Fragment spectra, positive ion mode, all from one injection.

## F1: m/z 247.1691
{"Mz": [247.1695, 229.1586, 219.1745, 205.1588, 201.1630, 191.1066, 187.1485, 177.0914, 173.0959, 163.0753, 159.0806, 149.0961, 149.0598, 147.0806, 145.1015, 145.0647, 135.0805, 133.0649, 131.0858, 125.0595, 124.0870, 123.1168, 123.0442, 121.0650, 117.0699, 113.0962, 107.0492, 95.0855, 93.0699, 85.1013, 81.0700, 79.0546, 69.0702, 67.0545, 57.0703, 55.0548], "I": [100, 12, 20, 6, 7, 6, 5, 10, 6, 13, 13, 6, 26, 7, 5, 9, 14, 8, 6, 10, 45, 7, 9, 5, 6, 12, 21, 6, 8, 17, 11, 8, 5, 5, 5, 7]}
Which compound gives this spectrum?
Ion formula C16H23O2+; adduct and structure open. Observed at 5.4 min.
Assigned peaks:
- 55.0548 = C4H7+
- 57.0703 = C4H9+
- 67.0545 = C5H7+
- 69.0702 = C5H9+
- 79.0546 = C6H7+
- 81.0700 = C6H9+
- 85.1013 = C6H13+
- 93.0699 = C7H9+
- 95.0855 = C7H11+
- 107.0492 = C7H7O+
- 113.0962 = C7H13O+
- 117.0699 = C9H9+
- 121.0650 = C8H9O+
- 123.0442 = C7H7O2+
- 123.1168 = C9H15+
- 125.0595 = C7H9O2+
- 131.0858 = C10H11+
- 133.0649 = C9H9O+
- 135.0805 = C9H11O+
- 145.0647 = C10H9O+
- 145.1015 = C11H13+
- 147.0806 = C10H11O+
- 149.0598 = C9H9O2+ loss of C7H14
- 149.0961 = C10H13O+ loss of C6H10O
- 159.0806 = C11H11O+ loss of C5H12O
- 163.0753 = C10H11O2+ loss of C6H12
- 173.0959 = C12H13O+ loss of C4H10O
- 177.0914 = C11H13O2+ loss of C5H10
- 187.1485 = C14H19+ loss of C2H4O2
- 191.1066 = C12H15O2+ loss of C4H8
- 201.1630 = C15H21+ loss of CH2O2
- 205.1588 = C14H21O+ loss of C2H2O
- 219.1745 = C15H23O+ loss of CO
- 229.1586 = C16H21O+ loss of H2O
- 247.1695 = C16H23O2+ (precursor)

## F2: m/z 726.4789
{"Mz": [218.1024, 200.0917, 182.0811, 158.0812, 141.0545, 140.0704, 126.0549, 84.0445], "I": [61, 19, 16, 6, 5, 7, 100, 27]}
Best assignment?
Best ion formula, uncertain: C39H68NO11+. Observed at 6.5 min.
Candidates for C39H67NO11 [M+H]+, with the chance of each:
- COCC1OC(OC2C(O)CC3(C)C4=CCC(C)(C(C)CCC5OC(C(C)(C)O)CCC5(C)O)C4CCC3OC2(C)C)C(NC(C)=O)C(O)C1O 0.17
- COCC1OC(OC(C)(C)C2CCC3(C)C(O2)C(O)CC2(C)C(=C4CCC(O)C(C)(CCC(O)C(C)(C)O)C4)CCC23)C(NC(C)=O)C(O)C1O 0.14
- not listed 0.69
Assigned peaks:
- 84.0445 = C4H6NO+
- 126.0549 = C6H8NO2+
- 140.0704 = C7H10NO2+
- 141.0545 = C7H9O3+
- 158.0812 = C7H12NO3+
- 182.0811 = C9H12NO3+
- 200.0917 = C9H14NO4+
- 218.1024 = C9H16NO5+

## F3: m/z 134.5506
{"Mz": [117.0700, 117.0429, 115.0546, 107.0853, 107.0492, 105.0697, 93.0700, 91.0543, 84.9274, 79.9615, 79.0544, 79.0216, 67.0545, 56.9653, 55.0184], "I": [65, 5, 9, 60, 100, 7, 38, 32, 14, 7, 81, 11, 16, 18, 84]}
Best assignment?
No confident match or formula. Observed at 5.4 min.

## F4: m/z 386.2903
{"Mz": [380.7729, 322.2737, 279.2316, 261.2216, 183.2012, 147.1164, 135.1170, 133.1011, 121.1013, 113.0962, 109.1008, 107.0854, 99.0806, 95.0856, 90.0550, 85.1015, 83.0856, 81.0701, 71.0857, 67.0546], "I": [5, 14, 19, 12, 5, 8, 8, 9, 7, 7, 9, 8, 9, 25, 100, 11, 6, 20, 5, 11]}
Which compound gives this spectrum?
Tentatively the lipid FA 18:1;O2 amide of alanine (C21H39NO5, [M+H]+). Observed at 5.8 min.
Assigned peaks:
- 67.0546 = C5H7+
- 71.0857 = C5H11+
- 81.0701 = C6H9+
- 83.0856 = C6H11+
- 85.1015 = C6H13+
- 90.0550 = C3H8NO2+
- 95.0856 = C7H11+
- 99.0806 = C6H11O+
- 107.0854 = C8H11+
- 109.1008 = C8H13+
- 113.0962 = C7H13O+
- 121.1013 = C9H13+
- 133.1011 = C10H13+
- 135.1170 = C10H15+
- 147.1164 = C11H15+
- 261.2216 = C18H29O+
- 279.2316 = C18H31O2+
- 322.2737 = C20H36NO2+ loss of CH2O2 + H2O

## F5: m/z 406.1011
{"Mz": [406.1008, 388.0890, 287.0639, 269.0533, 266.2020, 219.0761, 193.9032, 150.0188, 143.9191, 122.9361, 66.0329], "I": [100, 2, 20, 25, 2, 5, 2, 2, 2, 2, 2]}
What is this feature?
Candidate ion formulas, none certain: C14H21N3O9P+ (61% of fragment height); C19H17N3NaO6+ (61% of fragment height). Top candidate: [M+H]+ of C14H20N3O9P. If C14H21N3O9P+: main product ions: 287.0639 C7H16N2O8P+, 269.0533 C7H14N2O7P+, 219.0761 C11H11N2O3+, 150.0188 C7H4NO3+, 66.0329 C4H4N+. Observed at 5.9 min.

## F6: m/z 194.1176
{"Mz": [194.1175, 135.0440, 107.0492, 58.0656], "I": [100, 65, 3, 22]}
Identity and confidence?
Tentatively (4-carboxyphenyl)methyl-trimethylazanium, C[N+](C)(C)Cc1ccc(C(=O)O)cc1 (C11H16NO2, [M]+). Observed at 5.6 min.
Candidates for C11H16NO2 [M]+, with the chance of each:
- (4-carboxyphenyl)methyl-trimethylazanium, C[N+](C)(C)Cc1ccc(C(=O)O)cc1 0.58
- (3-carboxyphenyl)methyl-trimethylazanium, C[N+](C)(C)Cc1cccc(C(=O)O)c1 0.06
- not listed 0.36
Assigned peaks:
- 58.0656 = C3H8N+
- 107.0492 = C7H7O+ loss of C4H9NO
- 135.0440 = C8H7O2+ loss of C3H9N
- 194.1175 = C11H16NO2+ (precursor)

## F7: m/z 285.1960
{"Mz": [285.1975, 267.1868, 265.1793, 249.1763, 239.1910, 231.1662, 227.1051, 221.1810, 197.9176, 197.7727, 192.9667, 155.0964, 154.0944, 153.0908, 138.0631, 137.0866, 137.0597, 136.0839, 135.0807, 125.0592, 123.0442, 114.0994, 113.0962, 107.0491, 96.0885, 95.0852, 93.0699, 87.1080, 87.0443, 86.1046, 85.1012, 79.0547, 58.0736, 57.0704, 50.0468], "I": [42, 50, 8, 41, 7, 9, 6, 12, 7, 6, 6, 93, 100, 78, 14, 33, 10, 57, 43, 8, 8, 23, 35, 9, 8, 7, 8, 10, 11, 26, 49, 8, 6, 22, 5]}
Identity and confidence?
Precursor loses CH2O2 + H2O to 221.1810. Fragments with one fitting formula: 135.0807 C9H11O+, 113.0962 C7H13O+, 107.0491 C7H7O+, 95.0852 C7H11+, 93.0699 C7H9+, 85.1012 C6H13+, 79.0547 C6H7+. Observed at 5.5 min.

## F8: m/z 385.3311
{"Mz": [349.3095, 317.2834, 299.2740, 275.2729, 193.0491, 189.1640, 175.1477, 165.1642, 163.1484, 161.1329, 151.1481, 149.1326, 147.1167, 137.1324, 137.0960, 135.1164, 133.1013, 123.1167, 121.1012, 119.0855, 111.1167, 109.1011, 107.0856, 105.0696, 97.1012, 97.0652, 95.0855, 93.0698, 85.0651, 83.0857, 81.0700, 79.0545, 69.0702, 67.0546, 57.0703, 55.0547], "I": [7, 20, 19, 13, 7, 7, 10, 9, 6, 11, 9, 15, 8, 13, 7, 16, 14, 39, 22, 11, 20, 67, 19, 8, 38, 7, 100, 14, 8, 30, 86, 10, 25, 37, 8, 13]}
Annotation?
Ion C23H45O4+, likely [M+H]+ of C23H44O4; structure open. Observed at 5.5 min.
Assigned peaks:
- 55.0547 = C4H7+
- 57.0703 = C4H9+
- 67.0546 = C5H7+
- 69.0702 = C5H9+
- 79.0545 = C6H7+
- 81.0700 = C6H9+
- 83.0857 = C6H11+
- 85.0651 = C5H9O+
- 93.0698 = C7H9+
- 95.0855 = C7H11+
- 97.0652 = C6H9O+
- 97.1012 = C7H13+
- 105.0696 = C8H9+
- 107.0856 = C8H11+
- 109.1011 = C8H13+
- 111.1167 = C8H15+
- 119.0855 = C9H11+
- 121.1012 = C9H13+
- 123.1167 = C9H15+
- 133.1013 = C10H13+
- 135.1164 = C10H15+
- 137.0960 = C9H13O+
- 137.1324 = C10H17+
- 147.1167 = C11H15+
- 149.1326 = C11H17+
- 151.1481 = C11H19+
- 161.1329 = C12H17+
- 163.1484 = C12H19+
- 165.1642 = C12H21+
- 175.1477 = C13H19+
- 189.1640 = C14H21+
- 275.2729 = C20H35+
- 299.2740 = C22H35+ loss of CH10O4
- 317.2834 = C22H37O+ loss of CH8O3
- 349.3095 = C23H41O2+ loss of 2 H2O

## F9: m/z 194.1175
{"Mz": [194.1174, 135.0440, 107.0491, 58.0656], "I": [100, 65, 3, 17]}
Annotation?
Tentatively (4-carboxyphenyl)methyl-trimethylazanium, C[N+](C)(C)Cc1ccc(C(=O)O)cc1 (C11H16NO2, [M]+). Observed at 6.0 min.
Candidates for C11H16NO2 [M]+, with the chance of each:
- (4-carboxyphenyl)methyl-trimethylazanium, C[N+](C)(C)Cc1ccc(C(=O)O)cc1 0.58
- (3-carboxyphenyl)methyl-trimethylazanium, C[N+](C)(C)Cc1cccc(C(=O)O)c1 0.06
- not listed 0.36
Assigned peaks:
- 58.0656 = C3H8N+
- 107.0491 = C7H7O+ loss of C4H9NO
- 135.0440 = C8H7O2+ loss of C3H9N
- 194.1174 = C11H16NO2+ (precursor)

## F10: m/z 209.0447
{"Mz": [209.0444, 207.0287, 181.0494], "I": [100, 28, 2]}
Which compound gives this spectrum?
Best ion formula, uncertain: C10H9O5+. Observed at 5.1 min.

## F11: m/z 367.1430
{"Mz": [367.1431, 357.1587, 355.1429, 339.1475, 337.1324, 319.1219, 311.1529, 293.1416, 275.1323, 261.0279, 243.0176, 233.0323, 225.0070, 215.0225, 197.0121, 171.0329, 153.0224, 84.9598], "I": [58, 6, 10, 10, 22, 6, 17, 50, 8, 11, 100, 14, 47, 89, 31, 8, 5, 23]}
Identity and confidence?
Precursor loses CH2O to 337.1324, C2H2O3 to 293.1416. Observed at 5.4 min.

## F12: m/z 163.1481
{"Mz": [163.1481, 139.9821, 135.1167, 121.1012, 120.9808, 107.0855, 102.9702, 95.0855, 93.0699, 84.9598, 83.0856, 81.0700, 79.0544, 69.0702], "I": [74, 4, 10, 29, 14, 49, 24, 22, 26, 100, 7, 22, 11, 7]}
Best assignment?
Ion formula C12H19+; adduct and structure open. Observed at 4.9 min.
Assigned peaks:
- 69.0702 = C5H9+ loss of C7H10
- 79.0544 = C6H7+ loss of C6H12
- 81.0700 = C6H9+ loss of C6H10
- 83.0856 = C6H11+ loss of C6H8
- 93.0699 = C7H9+ loss of C5H10
- 95.0855 = C7H11+ loss of C5H8
- 107.0855 = C8H11+ loss of C4H8
- 121.1012 = C9H13+ loss of C3H6
- 135.1167 = C10H15+ loss of C2H4
- 163.1481 = C12H19+ (precursor)

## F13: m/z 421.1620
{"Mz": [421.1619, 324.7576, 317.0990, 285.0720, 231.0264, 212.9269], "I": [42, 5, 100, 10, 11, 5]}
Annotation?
Best ion formula, uncertain: C23H26NaO6+. Observed at 5.6 min.
Assigned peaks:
- 231.0264 = C10H8NaO5+
- 317.0990 = C15H18NaO6+
- 421.1619 = C23H26NaO6+ (precursor)

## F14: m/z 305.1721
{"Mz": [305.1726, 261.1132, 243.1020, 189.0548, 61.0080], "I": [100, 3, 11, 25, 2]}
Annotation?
Ion formula C16H26NaO4+; adduct and structure open. This ion alone may not settle the call. Observed at 5.4 min.

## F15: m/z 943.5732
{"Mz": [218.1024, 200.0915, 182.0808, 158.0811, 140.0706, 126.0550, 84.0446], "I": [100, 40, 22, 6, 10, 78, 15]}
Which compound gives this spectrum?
Best ion formula, uncertain: C48H83N2O16+. Observed at 6.5 min.
Assigned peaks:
- 84.0446 = C4H6NO+
- 126.0550 = C6H8NO2+
- 140.0706 = C7H10NO2+
- 158.0811 = C7H12NO3+
- 182.0808 = C9H12NO3+
- 200.0915 = C9H14NO4+
- 218.1024 = C9H16NO5+

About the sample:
Acquired on: Q Exactive
Preparation in this study: Natural product library plates analysed by LC-MS/MS, Q Exactive, positive ionisation mode.
Material: natural product library plate
Method: Q Exactive, positive mode
Study: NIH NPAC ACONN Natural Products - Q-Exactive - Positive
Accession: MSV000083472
